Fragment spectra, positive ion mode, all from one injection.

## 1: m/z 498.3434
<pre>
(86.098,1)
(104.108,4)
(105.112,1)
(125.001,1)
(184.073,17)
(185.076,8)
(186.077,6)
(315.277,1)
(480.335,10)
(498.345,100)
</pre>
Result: Best ion formula, uncertain: C24H51NO7P+. What was isolated is the M+2 isotope of that ion. Elutes at 1.7 min.

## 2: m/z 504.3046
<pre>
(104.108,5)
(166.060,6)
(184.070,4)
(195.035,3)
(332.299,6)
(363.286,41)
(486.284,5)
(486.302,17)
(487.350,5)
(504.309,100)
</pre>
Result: Losses from the precursor: C2H8NO4P to 363.286. Low-mass fragments fit 104.108 C5H14NO+. Formula: undetermined. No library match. Elutes at 1.7 min.

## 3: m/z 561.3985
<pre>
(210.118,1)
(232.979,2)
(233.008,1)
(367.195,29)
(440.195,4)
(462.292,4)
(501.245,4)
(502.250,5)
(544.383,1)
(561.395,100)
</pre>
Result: Composition C28H58NaO9+; not identified further. Another ion of the same compound would help confirm this. Elutes at 1.7 min.

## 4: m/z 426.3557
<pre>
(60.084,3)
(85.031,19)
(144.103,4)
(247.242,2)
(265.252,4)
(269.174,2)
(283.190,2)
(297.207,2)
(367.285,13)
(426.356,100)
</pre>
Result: Composition C25H48NO4+; not identified further. Class: Fatty Acyls. Elutes at 1.8 min.
Peak formulas, by exact mass: m/z 144.103 C7H14NO2+; m/z 247.242 C18H31+; m/z 265.252 C18H33O+; m/z 269.174 C15H25O4+; m/z 283.190 C16H27O4+; m/z 297.207 C17H29O4+; m/z 367.285 C22H39O4+; m/z 426.356 C25H48NO4+ (precursor)

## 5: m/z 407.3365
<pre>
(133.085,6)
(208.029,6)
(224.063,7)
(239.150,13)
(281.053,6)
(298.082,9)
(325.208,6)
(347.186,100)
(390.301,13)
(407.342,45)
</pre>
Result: Composition C22H47O6+; not identified further. This scan alone may not settle the call. Much of the strong signal is not assigned to this ion. Elutes at 1.9 min.

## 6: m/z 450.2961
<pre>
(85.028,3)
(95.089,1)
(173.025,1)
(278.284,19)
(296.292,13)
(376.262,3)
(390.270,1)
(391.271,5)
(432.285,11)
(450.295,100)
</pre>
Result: Best ion formula, uncertain: C22H45NO6P+. This scan alone may not settle the call. Elutes at 1.9 min.

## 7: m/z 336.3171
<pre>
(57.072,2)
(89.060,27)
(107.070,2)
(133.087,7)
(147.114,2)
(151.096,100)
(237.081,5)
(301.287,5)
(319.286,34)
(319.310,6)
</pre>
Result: Low-mass fragments fit 133.087 C6H13O3+, 89.060 C4H9O2+. Possible markers: 89.060 (polyethylene glycol unit). Formula: undetermined. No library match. Elutes at 1.9 min.

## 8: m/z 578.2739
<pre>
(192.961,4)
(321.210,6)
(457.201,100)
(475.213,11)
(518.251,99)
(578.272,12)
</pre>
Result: Ranked ion formulas (unconfirmed): C33H40NO8+ (score 0.22, explains 86%). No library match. Elutes at 1.9 min.

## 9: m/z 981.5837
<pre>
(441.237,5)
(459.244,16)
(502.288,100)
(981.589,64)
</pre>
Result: Best ion formula, uncertain: C46H92N2NaO14P2+. Another ion of the same compound would help confirm this. Elutes at 2.0 min.

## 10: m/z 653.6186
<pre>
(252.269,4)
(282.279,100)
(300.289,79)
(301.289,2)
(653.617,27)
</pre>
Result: Likely formula C40H77NO4 ([M+NH4]+, ion C40H81N2O4+). Elutes at 2.0 min.
Peak formulas, by exact mass: m/z 252.269 C17H34N+; m/z 282.279 C18H36NO+; m/z 300.289 C18H38NO2+; m/z 653.617 C40H81N2O4+ (precursor)

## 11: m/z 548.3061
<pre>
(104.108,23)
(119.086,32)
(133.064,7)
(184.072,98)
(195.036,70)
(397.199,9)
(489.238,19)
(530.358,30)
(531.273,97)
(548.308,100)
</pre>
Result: Losses from the precursor: C3H9N to 489.238. Low-mass fragments fit 119.086 C9H11+, 104.108 C5H14NO+. Possible markers: 104.108 (choline). Formula: undetermined. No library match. Elutes at 2.1 min.

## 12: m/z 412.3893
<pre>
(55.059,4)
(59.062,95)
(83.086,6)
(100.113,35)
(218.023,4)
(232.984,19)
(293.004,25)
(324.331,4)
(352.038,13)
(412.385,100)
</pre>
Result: Low-mass fragments fit 100.113 C6H14N+, 83.086 C6H11+. Formula: undetermined. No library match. Elutes at 2.1 min.

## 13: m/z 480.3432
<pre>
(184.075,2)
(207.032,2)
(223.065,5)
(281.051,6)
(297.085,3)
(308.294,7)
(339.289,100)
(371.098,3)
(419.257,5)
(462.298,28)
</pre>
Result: Best ion formula, uncertain: C24H51NO6P+. Elutes at 2.1 min.
Peak formulas, by exact mass: m/z 308.294 C20H38NO+; m/z 339.289 C21H39O3+

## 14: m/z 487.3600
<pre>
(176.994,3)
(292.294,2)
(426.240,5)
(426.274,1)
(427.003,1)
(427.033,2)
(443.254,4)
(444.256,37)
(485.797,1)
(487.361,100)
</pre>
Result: Best ion formula, uncertain: C25H52NaO7+. Another ion of the same compound would help confirm this. Elutes at 2.2 min.

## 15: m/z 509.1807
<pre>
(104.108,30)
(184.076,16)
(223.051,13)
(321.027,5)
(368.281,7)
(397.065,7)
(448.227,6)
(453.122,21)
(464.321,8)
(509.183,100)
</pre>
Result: Losses from the precursor: C4H8 to 453.122. Low-mass fragments fit 104.108 C5H14NO+. Possible markers: 104.108 (choline). Formula: undetermined. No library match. Elutes at 2.2 min.

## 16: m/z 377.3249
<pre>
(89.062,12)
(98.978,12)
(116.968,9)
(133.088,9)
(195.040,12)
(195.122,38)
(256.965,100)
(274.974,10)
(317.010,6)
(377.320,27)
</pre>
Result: Best ion formula, uncertain: C21H45O5+. Elutes at 2.3 min.

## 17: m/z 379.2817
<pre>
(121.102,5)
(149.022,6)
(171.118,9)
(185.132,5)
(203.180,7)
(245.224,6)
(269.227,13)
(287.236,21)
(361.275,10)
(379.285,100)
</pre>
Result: A weak lead: MG 20:4, C23H38O4, [M+H]+. Elutes at 2.3 min.
Peak formulas, by exact mass: m/z 121.102 C9H13+; m/z 149.022 C8H5O3+; m/z 185.132 C14H17+; m/z 203.180 C15H23+; m/z 269.227 C20H29+; m/z 287.236 C20H31O+; m/z 361.275 C23H37O3+; m/z 379.285 C23H39O4+ (precursor)

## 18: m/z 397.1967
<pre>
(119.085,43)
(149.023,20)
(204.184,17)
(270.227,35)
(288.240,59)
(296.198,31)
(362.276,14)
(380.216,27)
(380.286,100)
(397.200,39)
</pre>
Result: Best ion formula, uncertain: C22H30NaO5+. This scan alone may not settle the call. Much of the strong signal is not assigned to this ion. Elutes at 2.3 min.

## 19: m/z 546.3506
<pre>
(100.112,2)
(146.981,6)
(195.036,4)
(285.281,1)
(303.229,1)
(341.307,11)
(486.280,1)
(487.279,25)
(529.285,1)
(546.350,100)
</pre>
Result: Likely the lipid LPC 18:0 (C26H54NO7P, [M+Na]+). Elutes at 2.4 min.
Peak formulas, by exact mass: m/z 100.112 C6H14N+; m/z 146.981 C2H5NaO4P+; m/z 341.307 C21H41O3+; m/z 487.279 C23H45NaO7P+; m/z 546.350 C26H54NNaO7P+ (precursor)

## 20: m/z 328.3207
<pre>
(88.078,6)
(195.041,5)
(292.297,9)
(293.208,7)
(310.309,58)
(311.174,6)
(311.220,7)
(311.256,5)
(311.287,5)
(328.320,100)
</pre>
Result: Likely formula C20H41NO2 ([M+H]+, ion C20H42NO2+). Elutes at 2.4 min.
Possible structures for C20H41NO2 [M+H]+ (probability): 0.07 6-(tetradecylamino)hexanoic acid, CCCCCCCCCCCCCCNCCCCCC(=O)O; 0.03 N,N-Dimethylsphingosine, CCCCCCCCCCCCCC=CC(O)C(CO)N(C)C; 0.90 something else
Peak formulas, by exact mass: m/z 310.309 C20H40NO+; m/z 328.320 C20H42NO2+ (precursor)

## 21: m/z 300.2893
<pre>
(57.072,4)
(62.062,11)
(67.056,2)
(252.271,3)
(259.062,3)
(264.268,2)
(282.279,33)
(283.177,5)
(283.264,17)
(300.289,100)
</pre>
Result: Tentatively Palmitoylethanolamide, CCCCCCCCCCCCCCCC(=O)NCCO or a related isomer (C18H37NO2, [M+H]+). Elutes at 2.4 min.
Possible structures for C18H37NO2 [M+H]+ (probability): 0.54 Palmitoylethanolamide, CCCCCCCCCCCCCCCC(=O)NCCO; 0.46 something else
Peak formulas, by exact mass: m/z 264.268 C18H34N+; m/z 282.279 C18H36NO+; m/z 283.264 C18H35O2+; m/z 300.289 C18H38NO2+ (precursor)

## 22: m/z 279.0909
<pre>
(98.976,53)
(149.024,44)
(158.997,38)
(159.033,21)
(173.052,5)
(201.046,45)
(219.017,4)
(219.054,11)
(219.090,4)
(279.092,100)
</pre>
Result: Reads as metal adduct ion. Elutes at 2.5 min.

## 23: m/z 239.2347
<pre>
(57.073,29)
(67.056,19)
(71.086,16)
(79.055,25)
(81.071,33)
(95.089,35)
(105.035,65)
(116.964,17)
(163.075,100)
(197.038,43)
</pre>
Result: Likely formula C16H30O ([M+H]+, ion C16H31O+). Elutes at 2.8 min.

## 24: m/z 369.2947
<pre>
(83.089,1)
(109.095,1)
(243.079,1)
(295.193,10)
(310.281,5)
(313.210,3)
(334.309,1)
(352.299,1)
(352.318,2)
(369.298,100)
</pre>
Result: Best ion formula, uncertain: C20H42NaO4+. Another ion of the same compound would help confirm this. Elutes at 2.9 min.

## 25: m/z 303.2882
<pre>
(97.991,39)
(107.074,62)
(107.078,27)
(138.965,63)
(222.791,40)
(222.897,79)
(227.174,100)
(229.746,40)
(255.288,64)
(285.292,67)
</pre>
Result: Best ion formula, uncertain: C18H39O3+. Another ion of the same compound would help confirm this. Elutes at 2.9 min.

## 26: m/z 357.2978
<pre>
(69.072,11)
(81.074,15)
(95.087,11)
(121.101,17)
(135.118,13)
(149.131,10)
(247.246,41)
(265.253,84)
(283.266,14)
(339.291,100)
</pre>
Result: Low-mass fragments fit 135.118 C10H15+, 121.101 C9H13+. Formula: undetermined. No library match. Elutes at 2.9 min.

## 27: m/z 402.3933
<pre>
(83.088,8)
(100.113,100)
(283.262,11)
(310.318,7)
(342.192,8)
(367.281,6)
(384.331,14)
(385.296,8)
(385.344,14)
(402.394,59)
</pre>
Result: Composition C24H52NO3+; not identified further. This scan alone may not settle the call. Elutes at 3.0 min.
Peak formulas, by exact mass: m/z 100.113 C6H14N+; m/z 402.394 C24H52NO3+ (precursor)

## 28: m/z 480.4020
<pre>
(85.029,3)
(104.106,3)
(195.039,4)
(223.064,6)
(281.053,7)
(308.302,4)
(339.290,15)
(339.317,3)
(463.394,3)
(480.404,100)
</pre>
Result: Low-mass fragments fit 104.106 C5H14NO+, 85.029 C4H5O2+. Possible markers: 104.106 (choline). Formula: undetermined. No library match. Elutes at 3.0 min.

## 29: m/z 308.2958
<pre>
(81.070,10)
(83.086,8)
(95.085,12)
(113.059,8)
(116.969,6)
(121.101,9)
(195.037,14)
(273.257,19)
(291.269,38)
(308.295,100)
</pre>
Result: Likely the lipid FA 20:2 amide (C20H37NO, [M+H]+). Elutes at 3.0 min.
Peak formulas, by exact mass: m/z 81.070 C6H9+; m/z 83.086 C6H11+; m/z 95.085 C7H11+; m/z 121.101 C9H13+; m/z 273.257 C20H33+; m/z 291.269 C20H35O+; m/z 308.295 C20H38NO+ (precursor)

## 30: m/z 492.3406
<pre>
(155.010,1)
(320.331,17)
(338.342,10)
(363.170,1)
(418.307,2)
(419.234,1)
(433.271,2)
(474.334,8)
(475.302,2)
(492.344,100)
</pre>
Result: A weak lead: LPE O-20:2, C25H50NO6P, [M+H]+. Elutes at 3.1 min.
Peak formulas, by exact mass: m/z 155.010 C3H8O5P+; m/z 320.331 C22H42N+; m/z 338.342 C22H44NO+; m/z 418.307 C22H45NO4P+; m/z 433.271 C22H42O6P+; m/z 474.334 C25H49NO5P+; m/z 492.344 C25H51NO6P+ (precursor)

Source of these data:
Organism or sample type: Mus musculus
Time: 36 weeks of age
Genotype: db/+ heterozygote
Treatment: control diet
Method: QTOF positive mode
Material: sciatic nerve
Strain: BKS (C57BLKS/J)
Project: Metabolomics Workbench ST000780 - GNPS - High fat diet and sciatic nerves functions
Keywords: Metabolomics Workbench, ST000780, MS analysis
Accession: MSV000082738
